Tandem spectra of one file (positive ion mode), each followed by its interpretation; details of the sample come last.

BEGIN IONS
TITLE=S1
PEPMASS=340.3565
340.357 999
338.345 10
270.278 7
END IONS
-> Ion formula C22H46NO+; adduct and structure open. This scan alone may not settle the call. tR 9.2 min.

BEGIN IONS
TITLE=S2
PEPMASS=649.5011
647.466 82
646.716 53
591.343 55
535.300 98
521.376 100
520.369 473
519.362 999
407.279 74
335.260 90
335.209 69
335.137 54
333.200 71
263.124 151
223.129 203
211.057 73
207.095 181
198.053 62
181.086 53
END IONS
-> Ion formula probably C37H70NaO7+. This scan alone may not settle the call. tR 9.4 min.

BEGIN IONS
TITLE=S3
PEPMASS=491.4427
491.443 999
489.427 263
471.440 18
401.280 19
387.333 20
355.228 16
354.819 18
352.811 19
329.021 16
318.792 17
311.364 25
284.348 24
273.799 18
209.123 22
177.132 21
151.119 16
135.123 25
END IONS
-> Ion formula probably C30H60NaO3+. This scan alone may not settle the call. tR 9.6 min.

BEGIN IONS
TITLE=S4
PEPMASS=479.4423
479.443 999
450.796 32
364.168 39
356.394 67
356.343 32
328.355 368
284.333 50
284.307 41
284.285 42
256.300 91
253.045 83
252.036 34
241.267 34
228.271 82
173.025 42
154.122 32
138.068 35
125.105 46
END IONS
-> Ion formula probably C29H60NaO3+. This ion alone may not settle the call. tR 9.0 min.

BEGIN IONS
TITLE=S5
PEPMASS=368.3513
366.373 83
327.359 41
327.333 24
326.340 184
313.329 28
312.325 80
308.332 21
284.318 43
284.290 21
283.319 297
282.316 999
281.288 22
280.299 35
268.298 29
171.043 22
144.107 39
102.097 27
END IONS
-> Ion formula C23H46NO2+; adduct and structure open. This scan alone may not settle the call. tR 9.0 min.
Peak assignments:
282.316 C19H40N+ loss of C4H6O2

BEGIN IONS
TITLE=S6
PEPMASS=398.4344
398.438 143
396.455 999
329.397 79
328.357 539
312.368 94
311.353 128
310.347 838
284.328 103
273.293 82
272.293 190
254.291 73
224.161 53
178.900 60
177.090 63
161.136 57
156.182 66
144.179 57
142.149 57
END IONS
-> Ion formula probably C26H56NO+. This scan alone may not settle the call. tR 9.5 min.

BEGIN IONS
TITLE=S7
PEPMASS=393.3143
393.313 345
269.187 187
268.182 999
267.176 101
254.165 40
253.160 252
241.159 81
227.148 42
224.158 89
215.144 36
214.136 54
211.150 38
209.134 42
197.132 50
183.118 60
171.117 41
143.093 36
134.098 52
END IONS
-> Ion formula probably C28H41O+. This scan alone may not settle the call. tR 9.0 min.
Possible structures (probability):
Ergosterol peroxide, CC(C)C(C)C=CC(C)C1CCC2C1(C)CCC1C23C=CC2(CC(O)CCC12C)OO3 as [M+H-2H2O]+, p=0.30
3beta,5alpha-dihydroxyergosta-7,22-dien-6-one, CC(C)C(C)C=CC(C)C1CCC2C3=CC(=O)C4(O)CC(O)CCC4(C)C3CCC21C as [M+H-2H2O]+, p=0.05
C=C1CCC(O)CC1=CC=C1C=CCC2(C)C1CCC2C(C)C=CC(=C)C(C)C as [M+H]+, p=0.04
none of these, p=0.61
Peak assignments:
171.117 C13H15+
183.118 C14H15+
197.132 C15H17+ loss of C13H24O
209.134 C16H17+ loss of C12H24O
241.159 C17H21O+ loss of C11H20
253.160 C18H21O+ loss of C10H20
267.176 C19H23O+ loss of C9H18
268.182 C19H24O+•
393.313 C28H41O+ precursor

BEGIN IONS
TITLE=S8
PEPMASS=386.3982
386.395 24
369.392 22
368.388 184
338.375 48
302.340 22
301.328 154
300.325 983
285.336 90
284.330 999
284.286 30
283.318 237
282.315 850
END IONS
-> Ion formula probably C24H52NO2+. This ion alone may not settle the call. tR 9.4 min.

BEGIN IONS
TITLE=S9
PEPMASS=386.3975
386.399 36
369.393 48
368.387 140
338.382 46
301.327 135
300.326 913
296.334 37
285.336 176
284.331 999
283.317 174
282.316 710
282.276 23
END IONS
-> C24H52NO2+; most likely C24H51NO2 as [M+H]+. No structure assigned. tR 9.4 min.
Peak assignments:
282.316 C19H40N+ loss of C5H12O2
284.331 C19H42N+ loss of C5H10O2
300.326 C19H42NO+ loss of C5H10O
338.382 C23H48N+ loss of CH4O2
386.399 C24H52NO2+ precursor

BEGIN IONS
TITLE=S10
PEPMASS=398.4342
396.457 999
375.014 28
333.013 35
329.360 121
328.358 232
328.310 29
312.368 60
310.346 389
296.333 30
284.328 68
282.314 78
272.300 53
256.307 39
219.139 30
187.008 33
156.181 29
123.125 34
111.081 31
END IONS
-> Ion formula probably C26H56NO+. This scan alone may not settle the call. Much of the strong signal is not assigned to this ion. tR 9.5 min.

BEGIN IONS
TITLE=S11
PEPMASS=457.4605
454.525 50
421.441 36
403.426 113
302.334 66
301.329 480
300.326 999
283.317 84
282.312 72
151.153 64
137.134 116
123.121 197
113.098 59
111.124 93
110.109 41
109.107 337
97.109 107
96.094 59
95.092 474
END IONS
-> Ion formula probably C29H61O3+. This ion alone may not settle the call. Much of the strong signal is not assigned to this ion. tR 9.0 min.

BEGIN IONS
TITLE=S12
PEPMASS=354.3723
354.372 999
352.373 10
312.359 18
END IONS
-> Ion formula C23H48NO+; adduct and structure open. This scan alone may not settle the call. tR 9.3 min.

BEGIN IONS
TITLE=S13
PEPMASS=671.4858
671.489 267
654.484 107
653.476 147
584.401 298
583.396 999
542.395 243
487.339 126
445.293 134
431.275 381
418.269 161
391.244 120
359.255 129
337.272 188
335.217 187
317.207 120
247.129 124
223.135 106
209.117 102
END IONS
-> Ion formula probably C39H68NaO7+. This ion alone may not settle the call. tR 8.9 min.

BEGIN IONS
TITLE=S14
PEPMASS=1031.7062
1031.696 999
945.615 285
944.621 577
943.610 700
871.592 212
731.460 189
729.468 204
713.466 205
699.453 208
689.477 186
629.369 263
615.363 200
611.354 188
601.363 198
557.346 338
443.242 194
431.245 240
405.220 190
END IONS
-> Ion formula probably C61H101NaO9P+. This ion alone may not settle the call. tR 8.8 min.

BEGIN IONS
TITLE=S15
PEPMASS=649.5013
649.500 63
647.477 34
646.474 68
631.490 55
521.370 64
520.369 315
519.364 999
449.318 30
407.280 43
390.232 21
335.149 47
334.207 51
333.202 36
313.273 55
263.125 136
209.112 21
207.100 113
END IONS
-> Ion formula probably C37H70NaO7+. This scan alone may not settle the call. tR 9.5 min.

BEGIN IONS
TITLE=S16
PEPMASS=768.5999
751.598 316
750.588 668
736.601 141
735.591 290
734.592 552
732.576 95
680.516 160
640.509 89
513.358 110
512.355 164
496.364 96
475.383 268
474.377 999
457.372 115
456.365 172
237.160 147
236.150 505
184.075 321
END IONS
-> No formula scored well. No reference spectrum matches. tR 9.2 min.

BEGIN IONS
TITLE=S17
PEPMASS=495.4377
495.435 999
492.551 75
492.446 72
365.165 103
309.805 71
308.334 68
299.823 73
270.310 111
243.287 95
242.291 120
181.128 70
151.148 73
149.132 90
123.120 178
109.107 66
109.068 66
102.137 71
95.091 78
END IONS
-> Ion formula probably C29H60NaO4+. This ion alone may not settle the call. tR 9.0 min.

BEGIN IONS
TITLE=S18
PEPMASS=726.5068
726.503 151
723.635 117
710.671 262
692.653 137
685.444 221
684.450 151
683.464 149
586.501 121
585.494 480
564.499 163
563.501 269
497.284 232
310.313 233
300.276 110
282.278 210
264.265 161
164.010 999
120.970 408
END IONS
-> Ion formula probably C40H73NO8P+. tR 9.5 min.
Peak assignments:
120.970 C2H2O4P+
164.010 C4H7NO4P+
310.313 C20H40NO+
564.499 C35H66NO4+ loss of C5H7O4P
585.494 C38H65O4+ loss of C2H8NO4P
586.501 C34H69NO4P+ loss of C6H4O4
683.464 C38H68O8P+ loss of C2H5N
726.503 C40H73NO8P+ precursor

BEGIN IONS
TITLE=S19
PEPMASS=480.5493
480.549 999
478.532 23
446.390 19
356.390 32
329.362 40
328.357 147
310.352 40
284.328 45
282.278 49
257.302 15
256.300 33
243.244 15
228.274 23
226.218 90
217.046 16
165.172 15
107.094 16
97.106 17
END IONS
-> Ion formula probably C33H70N+. tR 9.1 min.

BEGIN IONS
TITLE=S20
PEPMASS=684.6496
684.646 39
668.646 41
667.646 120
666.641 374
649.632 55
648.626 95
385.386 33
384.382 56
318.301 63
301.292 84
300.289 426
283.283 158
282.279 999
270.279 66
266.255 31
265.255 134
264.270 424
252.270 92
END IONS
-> Tentatively the lipid Cer 42:0;O4 (C42H85NO5, [M+H]+). tR 9.1 min.
Peak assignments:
252.270 C17H34N+
264.270 C18H34N+
265.255 C18H33O+
270.279 C17H36NO+
282.279 C18H36NO+
318.301 C18H40NO3+
666.641 C42H84NO4+ loss of H2O
684.646 C42H86NO5+ precursor

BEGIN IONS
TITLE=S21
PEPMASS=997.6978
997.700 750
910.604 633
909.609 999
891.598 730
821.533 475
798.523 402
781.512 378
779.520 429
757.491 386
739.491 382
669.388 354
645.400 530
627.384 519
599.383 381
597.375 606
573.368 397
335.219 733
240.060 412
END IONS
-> Ion formula probably C61H99NaO7P+. This ion alone may not settle the call. tR 9.2 min.
Peak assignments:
335.219 C18H32NaO4+
573.368 C32H55NaO5P+
599.383 C34H57NaO5P+
779.520 C49H73NaO4P+
997.700 C61H99NaO7P+ precursor

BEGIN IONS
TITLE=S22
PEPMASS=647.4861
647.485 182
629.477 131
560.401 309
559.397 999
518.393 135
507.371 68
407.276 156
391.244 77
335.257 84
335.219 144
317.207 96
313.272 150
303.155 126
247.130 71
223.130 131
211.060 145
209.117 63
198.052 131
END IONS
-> Ion formula probably C37H68NaO7+. tR 9.1 min.
Peak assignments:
211.060 C8H12NaO5+
223.130 C11H20NaO3+
247.130 C13H20NaO3+
335.257 C19H36NaO3+
559.397 C32H56NaO6+ loss of C5H12O
629.477 C37H66NaO6+ loss of H2O
647.485 C37H68NaO7+ precursor

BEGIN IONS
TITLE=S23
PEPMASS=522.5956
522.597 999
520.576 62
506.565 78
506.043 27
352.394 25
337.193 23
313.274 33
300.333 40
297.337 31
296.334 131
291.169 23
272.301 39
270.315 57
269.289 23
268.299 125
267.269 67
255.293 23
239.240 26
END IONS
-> Ion formula C36H76N+; adduct and structure open. tR 9.5 min.

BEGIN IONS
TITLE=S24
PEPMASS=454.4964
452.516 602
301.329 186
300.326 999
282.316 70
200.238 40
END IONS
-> Ion formula probably C30H64NO+. tR 8.9 min.
Peak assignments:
282.316 C19H40N+ loss of C11H24O
300.326 C19H42NO+ loss of C11H22

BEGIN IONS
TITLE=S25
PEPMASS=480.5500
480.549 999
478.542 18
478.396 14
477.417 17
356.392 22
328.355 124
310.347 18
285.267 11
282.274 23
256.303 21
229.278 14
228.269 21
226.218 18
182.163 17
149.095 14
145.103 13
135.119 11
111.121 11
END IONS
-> Ion formula probably C33H70N+. tR 9.1 min.

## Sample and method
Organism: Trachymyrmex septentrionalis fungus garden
Acquired on: maXis
Treatment: Trichoderma sp. JKS1884
Extract: dichloromethane:methanol 2:1
Time: day 4
Material: fungus garden
Title: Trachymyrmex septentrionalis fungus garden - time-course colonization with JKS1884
Keywords: Fungal garden, Ants, Trachymyrmex septentrionalis, Fungus-growing ants, Trichoderma sp.
Repository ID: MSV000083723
